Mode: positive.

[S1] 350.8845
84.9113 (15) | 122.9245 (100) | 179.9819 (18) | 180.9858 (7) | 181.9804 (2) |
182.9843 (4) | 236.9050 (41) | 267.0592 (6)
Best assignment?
Likely inorganic or metal-containing ion. Confidence 0.80. RT 1.0 min.

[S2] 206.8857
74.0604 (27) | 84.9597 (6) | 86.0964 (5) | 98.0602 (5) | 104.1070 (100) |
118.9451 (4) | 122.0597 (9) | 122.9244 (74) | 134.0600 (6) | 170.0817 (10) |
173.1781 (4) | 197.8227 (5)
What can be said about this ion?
Formula: undetermined. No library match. RT 1.0 min.

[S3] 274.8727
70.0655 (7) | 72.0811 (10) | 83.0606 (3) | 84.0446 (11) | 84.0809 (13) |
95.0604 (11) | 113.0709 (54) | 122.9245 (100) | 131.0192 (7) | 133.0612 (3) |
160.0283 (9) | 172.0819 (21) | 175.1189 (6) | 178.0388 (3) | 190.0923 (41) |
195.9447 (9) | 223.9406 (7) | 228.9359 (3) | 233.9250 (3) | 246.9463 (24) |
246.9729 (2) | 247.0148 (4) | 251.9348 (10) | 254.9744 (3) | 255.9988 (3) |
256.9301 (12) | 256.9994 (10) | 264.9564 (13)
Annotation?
Low-mass fragments fit 72.0811 C4H10N+, 70.0655 C4H8N+. Formula: undetermined. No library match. RT 1.0 min.

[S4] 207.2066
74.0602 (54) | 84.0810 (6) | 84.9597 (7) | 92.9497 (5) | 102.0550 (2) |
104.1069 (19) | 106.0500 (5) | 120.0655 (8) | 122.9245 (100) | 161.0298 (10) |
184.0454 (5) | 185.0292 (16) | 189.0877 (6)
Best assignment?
Tentative composition C10H27N2O2+. This scan alone may not settle the call. Some main peaks are unassigned, so the spectrum may be mixed. RT 1.0 min.

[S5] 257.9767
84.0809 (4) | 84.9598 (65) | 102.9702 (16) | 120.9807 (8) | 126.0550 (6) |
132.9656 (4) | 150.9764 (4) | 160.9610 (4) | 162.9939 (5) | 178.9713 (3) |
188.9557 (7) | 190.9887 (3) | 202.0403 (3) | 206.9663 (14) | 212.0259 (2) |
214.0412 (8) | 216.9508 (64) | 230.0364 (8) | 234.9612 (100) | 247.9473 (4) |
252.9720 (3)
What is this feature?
Likely inorganic or metal-containing ion. Confidence 0.80. RT 1.0 min.

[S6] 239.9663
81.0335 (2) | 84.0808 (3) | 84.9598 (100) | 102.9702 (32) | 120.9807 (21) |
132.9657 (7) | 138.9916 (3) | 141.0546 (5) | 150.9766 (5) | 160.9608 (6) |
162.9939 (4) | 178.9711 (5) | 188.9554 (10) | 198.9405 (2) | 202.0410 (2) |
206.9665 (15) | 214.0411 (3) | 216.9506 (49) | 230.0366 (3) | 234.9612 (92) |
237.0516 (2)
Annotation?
Likely inorganic or metal-containing ion. Confidence 0.80. RT 1.0 min.

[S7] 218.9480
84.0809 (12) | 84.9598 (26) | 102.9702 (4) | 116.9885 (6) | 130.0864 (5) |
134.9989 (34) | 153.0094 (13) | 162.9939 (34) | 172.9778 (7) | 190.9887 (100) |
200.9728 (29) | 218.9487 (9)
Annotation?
Likely inorganic or metal-containing ion. This scan alone may not settle the call. Confidence 0.78. RT 1.0 min.

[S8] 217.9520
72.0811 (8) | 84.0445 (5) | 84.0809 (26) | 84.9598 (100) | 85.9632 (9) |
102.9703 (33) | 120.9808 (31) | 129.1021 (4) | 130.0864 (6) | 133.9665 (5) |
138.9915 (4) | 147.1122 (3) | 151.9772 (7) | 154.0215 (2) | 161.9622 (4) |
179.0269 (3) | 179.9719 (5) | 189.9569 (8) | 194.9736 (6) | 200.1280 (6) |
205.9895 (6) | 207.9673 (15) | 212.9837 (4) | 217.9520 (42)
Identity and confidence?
Likely inorganic or metal-containing ion. Confidence 0.80. RT 1.0 min.

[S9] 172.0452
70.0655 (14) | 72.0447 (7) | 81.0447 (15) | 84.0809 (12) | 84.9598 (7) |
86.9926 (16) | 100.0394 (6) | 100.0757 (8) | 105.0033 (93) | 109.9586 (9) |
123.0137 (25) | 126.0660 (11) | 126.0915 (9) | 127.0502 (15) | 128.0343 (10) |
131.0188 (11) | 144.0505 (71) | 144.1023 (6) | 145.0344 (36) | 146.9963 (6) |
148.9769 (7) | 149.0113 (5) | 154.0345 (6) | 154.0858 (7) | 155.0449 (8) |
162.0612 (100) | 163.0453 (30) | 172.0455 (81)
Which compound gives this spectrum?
Mass differences fit HCN to 145.0344, CO to 144.0505. Formula: undetermined. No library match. RT 1.0 min.

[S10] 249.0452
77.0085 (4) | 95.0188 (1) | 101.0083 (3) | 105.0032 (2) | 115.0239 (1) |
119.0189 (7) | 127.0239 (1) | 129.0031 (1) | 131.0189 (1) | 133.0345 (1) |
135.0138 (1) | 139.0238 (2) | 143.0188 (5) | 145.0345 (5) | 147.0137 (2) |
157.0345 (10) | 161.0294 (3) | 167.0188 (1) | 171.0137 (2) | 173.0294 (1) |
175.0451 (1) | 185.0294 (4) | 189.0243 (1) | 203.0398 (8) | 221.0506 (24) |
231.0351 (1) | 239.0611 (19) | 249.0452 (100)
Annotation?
Mass differences fit CO to 221.0506, CH2O2 to 203.0398, CH2O2 + H2O to 185.0294. Formula: undetermined. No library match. RT 1.0 min.

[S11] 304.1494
70.0654 (5) [C4H8N+] | 84.0809 (3) | 85.0761 (3) | 86.0601 (7) [C4H8NO+] | 102.0550 (5) [C4H8NO2+] |
114.0550 (35) [C5H8NO2+ (piece *CN1CCC1C(=O)O)] | 122.9246 (5) | 124.0757 (5) [C7H10NO+] | 128.0705 (2) | 129.0657 (2) |
139.0866 (2) | 141.1022 (9) [C7H13N2O+] | 142.0863 (5) [C7H12NO2+] | 157.0974 (4) [C7H13N2O2+] | 168.1133 (4) |
185.0921 (100) [C8H13N2O3+] | 186.0762 (4) | 196.1081 (3) | 203.1028 (3) | 214.1187 (2) |
232.0669 (2) | 240.1344 (5) [C11H18N3O3+ (loss of CH2O2 + H2O)] | 268.1294 (3) | 286.1393 (38) [C12H20N3O5+ (loss of H2O)] | 304.1494 (5) [C12H22N3O6+ precursor]
What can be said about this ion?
Likely Nicotianamine, NC(CCNC(CCN1CCC1C(=O)O)C(=O)O)C(=O)O (C12H21N3O6, [M+H]+). Confidence 0.75. RT 1.1 min.
Possible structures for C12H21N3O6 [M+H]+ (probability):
Nicotianamine, NC(CCNC(CCN1CCC1C(=O)O)C(=O)O)C(=O)O, p=0.75
not listed, p=0.25

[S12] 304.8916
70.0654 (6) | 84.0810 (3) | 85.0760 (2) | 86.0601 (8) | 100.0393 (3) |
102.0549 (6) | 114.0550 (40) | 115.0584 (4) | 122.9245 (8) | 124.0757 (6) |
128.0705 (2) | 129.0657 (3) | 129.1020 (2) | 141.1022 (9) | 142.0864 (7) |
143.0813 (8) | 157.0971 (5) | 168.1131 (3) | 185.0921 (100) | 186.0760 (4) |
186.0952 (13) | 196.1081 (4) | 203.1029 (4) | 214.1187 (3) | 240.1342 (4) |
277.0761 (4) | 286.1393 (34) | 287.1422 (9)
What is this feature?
Likely inorganic or metal-containing ion. This scan alone may not settle the call. Confidence 0.78. RT 1.1 min.

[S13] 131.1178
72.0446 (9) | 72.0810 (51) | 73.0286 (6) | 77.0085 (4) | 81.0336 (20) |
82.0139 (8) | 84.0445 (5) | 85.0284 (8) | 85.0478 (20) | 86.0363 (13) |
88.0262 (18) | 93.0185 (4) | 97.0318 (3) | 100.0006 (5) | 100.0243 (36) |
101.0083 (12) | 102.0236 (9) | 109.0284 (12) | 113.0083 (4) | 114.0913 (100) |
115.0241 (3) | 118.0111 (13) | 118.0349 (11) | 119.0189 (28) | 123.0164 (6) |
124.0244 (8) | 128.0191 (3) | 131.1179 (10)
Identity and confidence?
The ion is C6H15N2O+. May be an in-source fragment. Some main peaks are unassigned, so the spectrum may be mixed. RT 1.1 min.

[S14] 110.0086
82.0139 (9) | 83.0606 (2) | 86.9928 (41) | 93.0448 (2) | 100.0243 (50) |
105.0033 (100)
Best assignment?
Reads as magnesium adduct ion (MgC3H4NO2+). Confidence 0.96. RT 1.1 min.

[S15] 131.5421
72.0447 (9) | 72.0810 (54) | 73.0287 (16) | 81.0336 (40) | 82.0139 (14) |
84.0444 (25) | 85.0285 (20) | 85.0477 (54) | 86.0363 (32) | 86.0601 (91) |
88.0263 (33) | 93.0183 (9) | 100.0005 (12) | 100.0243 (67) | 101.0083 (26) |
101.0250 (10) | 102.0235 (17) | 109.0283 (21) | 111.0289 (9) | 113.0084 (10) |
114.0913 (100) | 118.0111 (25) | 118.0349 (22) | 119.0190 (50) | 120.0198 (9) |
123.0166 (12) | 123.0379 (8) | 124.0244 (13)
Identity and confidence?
Formula: undetermined. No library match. RT 1.1 min.

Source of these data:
Organism: Solanum lycopersicum
Acquired on: Q Exactive
Study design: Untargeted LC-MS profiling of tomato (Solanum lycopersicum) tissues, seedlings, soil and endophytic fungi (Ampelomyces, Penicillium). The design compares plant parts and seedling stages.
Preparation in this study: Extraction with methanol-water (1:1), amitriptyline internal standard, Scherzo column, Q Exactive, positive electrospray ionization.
Material: Seedling
Extract: methanol-water (1:1)
Time: 3 days post planting
Method: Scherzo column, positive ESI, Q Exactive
Dataset: Tomato Endophyte Positive Mode
